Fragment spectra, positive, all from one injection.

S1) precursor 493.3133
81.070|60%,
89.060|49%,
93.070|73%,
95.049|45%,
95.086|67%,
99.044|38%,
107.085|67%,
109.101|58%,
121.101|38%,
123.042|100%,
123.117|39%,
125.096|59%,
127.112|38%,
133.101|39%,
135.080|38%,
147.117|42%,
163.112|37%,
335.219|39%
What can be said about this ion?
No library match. Tentative formulas, best first: C26H46NaO7+ 0.17. Low-mass fragments fit 147.117 C11H15+, 133.101 C10H13+, 123.117 C9H15+, 121.101 C9H13+, 109.101 C8H13+, 107.085 C8H11+, 99.044 C5H7O2+, 95.086 C7H11+, 93.070 C7H9+, 89.060 C4H9O2+, 81.070 C6H9+. Commonly read as 89.060 (polyethylene glycol unit), though other structures fit. Eluted at 4.1 min.

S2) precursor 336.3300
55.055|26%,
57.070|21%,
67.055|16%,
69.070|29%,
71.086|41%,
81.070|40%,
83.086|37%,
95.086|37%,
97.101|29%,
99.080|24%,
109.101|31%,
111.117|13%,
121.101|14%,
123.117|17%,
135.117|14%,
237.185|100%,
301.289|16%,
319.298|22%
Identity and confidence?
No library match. Formula: undetermined. Low-mass fragments fit 135.117 C10H15+, 123.117 C9H15+, 121.101 C9H13+, 111.117 C8H15+, 109.101 C8H13+, 97.101 C7H13+, 95.086 C7H11+, 83.086 C6H11+, 81.070 C6H9+, 71.086 C5H11+, 69.070 C5H9+, 67.055 C5H7+, 57.070 C4H9+, 55.055 C4H7+. Eluted at 5.1 min.

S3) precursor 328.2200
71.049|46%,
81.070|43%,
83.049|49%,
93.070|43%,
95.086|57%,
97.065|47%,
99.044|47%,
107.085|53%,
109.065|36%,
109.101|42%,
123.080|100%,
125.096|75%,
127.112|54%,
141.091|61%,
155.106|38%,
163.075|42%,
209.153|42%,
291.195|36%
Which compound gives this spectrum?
Likely formula C18H30O5 ([M+H]+, ion C18H31O5+). What was isolated is the M+1 isotope of that ion. (p = 0.73). Eluted at 2.7 min.

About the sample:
Source: Homo sapiens
Acquired on: Q Exactive
This injection: material: arm skin swab; extract: ethanol-water (9:1); method: C18 reverse phase, positive ESI, Q Exactive; time: day 7
